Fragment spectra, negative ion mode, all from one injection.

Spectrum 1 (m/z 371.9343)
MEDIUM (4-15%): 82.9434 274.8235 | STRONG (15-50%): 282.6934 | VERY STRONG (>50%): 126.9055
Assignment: Reads as inorganic or metal-containing ion. Estimated probability 0.65. It comes off at 42.8 min. Energy setting: 37.

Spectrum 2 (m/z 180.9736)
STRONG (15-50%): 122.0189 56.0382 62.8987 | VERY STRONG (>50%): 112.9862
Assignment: Reads as inorganic or metal-containing ion. Estimated probability 0.65. It comes off at 43.1 min. Energy setting: 37.

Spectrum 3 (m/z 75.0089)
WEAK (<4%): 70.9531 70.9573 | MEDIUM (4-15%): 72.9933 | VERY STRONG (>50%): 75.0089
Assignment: The ion is C2H3O3-. It comes off at 43.0 min. Energy setting: 37.

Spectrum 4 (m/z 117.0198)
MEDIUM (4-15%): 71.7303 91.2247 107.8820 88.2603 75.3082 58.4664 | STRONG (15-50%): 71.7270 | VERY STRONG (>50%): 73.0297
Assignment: Mass differences fit CO2 to 73.0297. The ion is C4H5O4-. A better scan would help confirm this. Estimated probability 0.98. It comes off at 43.1 min. Energy setting: 37.

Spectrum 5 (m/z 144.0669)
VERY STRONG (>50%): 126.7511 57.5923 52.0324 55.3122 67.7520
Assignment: The ion is C6H10NO3-. A better scan would help confirm this. Much of the strong signal is not assigned to this ion. It comes off at 43.1 min. Energy setting: 37.

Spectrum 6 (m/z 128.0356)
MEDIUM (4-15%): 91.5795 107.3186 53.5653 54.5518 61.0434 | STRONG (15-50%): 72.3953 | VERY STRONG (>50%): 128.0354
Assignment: The ion is C5H6NO3-. A better scan would help confirm this. It comes off at 43.1 min. Energy setting: 37.

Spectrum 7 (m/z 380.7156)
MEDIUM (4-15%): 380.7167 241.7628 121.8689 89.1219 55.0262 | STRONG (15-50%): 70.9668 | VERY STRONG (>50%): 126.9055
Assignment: Reads as inorganic or metal-containing ion. Estimated probability 0.65. It comes off at 42.9 min. Energy setting: 37.

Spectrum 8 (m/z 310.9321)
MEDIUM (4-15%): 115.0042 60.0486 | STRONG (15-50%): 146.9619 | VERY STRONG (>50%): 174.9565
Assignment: Reads as inorganic or metal-containing ion. Estimated probability 0.65. It comes off at 43.1 min. Energy setting: 37.

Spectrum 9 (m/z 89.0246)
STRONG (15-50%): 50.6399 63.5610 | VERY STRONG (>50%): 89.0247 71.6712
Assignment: Tentative composition C3H5O3-. A better scan would help confirm this. Much of the strong signal is not assigned to this ion. It comes off at 43.1 min. Energy setting: 37.

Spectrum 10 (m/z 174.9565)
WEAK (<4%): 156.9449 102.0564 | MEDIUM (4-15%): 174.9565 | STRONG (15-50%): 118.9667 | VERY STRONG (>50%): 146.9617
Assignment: Reads as inorganic or metal-containing ion. Estimated probability 0.80. It comes off at 43.1 min. Energy setting: 37.

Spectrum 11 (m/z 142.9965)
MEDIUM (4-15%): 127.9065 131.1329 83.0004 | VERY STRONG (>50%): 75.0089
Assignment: Tentatively Glycolic acid, O=C(O)CO (C2H4O3, [M-H+HCOONa]-). This ion alone may not settle the call. Estimated probability 0.56. It comes off at 43.0 min. Energy setting: 37.

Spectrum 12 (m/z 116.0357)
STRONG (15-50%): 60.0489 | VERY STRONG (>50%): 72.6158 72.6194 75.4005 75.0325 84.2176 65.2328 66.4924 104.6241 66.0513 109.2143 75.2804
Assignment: The ion is C4H6NO3-. Much of the strong signal is not assigned to this ion. It comes off at 43.2 min. Energy setting: 37.

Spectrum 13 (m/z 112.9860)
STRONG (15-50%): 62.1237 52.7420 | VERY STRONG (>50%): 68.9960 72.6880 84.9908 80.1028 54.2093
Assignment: Mass differences fit CO to 84.9908, CO2 to 68.9960. Peaks explained: 84.9908 CF3O-, 68.9960 CF3-. C2F3O2-; most likely C2HF3O2 as [M-H]-. No structure assigned. Much of the strong signal is not assigned to this ion. It comes off at 42.5 min. Energy setting: 37.

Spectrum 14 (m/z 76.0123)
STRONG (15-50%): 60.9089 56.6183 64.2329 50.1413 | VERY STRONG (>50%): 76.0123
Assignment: The ion is C2H3O3-. What was isolated is the M+1 isotope of that ion. It comes off at 42.9 min. Energy setting: 37.

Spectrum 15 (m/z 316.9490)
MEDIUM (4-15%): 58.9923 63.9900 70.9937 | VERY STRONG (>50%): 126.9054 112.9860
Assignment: Reads as inorganic or metal-containing ion. Estimated probability 0.65. The spectrum may be mixed. It comes off at 42.8 min. Energy setting: 37.

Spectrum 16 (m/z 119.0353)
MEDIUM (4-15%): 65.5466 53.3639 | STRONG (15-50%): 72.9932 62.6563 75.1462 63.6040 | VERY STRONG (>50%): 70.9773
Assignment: Mass differences fit C2H6O to 72.9932. The ion is C4H7O4-. A better scan would help confirm this. Much of the strong signal is not assigned to this ion. It comes off at 42.8 min. Energy setting: 37.

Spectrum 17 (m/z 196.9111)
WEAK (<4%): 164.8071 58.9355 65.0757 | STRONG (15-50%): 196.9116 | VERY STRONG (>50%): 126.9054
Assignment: Reads as inorganic or metal-containing ion. Estimated probability 0.65. It comes off at 42.5 min. Energy setting: 37.

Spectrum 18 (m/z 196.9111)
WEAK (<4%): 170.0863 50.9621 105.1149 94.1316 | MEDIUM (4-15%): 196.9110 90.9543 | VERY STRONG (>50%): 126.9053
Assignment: Reads as inorganic or metal-containing ion. Estimated probability 0.65. It comes off at 42.9 min. Energy setting: 37.

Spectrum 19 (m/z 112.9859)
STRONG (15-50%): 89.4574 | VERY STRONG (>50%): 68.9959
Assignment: Mass differences fit CO2 to 68.9959. C2F3O2-; most likely C2HF3O2 as [M-H]-. No structure assigned. Likely class: Carboxylic acids and derivatives. A better scan would help confirm this. Estimated probability 0.91. It comes off at 42.9 min. Energy setting: 37.
Chance of each structure for C2HF3O2 [M-H]-: Trifluoroacetic acid, O=C(O)C(F)(F)F, p=0.38; 2,2-difluoro-2-hydroxyacetyl fluoride, O=C(F)C(O)(F)F, p=0.19; none of these, p=0.43

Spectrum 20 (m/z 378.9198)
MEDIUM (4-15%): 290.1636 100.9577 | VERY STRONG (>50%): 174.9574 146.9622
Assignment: Reads as inorganic or metal-containing ion. Estimated probability 0.65. It comes off at 42.8 min. Energy setting: 37.

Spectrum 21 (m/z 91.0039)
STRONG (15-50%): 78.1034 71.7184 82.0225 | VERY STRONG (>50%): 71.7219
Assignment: Tentative composition C2H3O4-. This ion alone may not settle the call. Much of the strong signal is not assigned to this ion. It comes off at 43.2 min. Energy setting: 37.

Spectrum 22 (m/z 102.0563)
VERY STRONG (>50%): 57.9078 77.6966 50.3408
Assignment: Tentative composition C4H8NO2-. Possibly formed in the source. Much of the strong signal is not assigned to this ion. It comes off at 43.0 min. Energy setting: 37.

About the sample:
Organism: Mus musculus
Instrument: Thermo Q Exactive Plus Orbitrap
Time: 60 min after glutamine
Material: primary hepatocytes
Genotype: wild type
Treatment: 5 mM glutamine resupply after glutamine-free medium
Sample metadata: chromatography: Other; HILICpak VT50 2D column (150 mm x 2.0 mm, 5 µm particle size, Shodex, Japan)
Data set: GLS2KO vs WT mouse hepatocytes
